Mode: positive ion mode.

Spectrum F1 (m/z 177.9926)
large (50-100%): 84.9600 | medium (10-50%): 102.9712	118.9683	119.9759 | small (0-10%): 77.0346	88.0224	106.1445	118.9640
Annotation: Likely inorganic or metal-containing ion. Observed at 8.2 min.

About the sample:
Instrument: Thermo Fusion
Run type: standard
Material: metabolite standards
Data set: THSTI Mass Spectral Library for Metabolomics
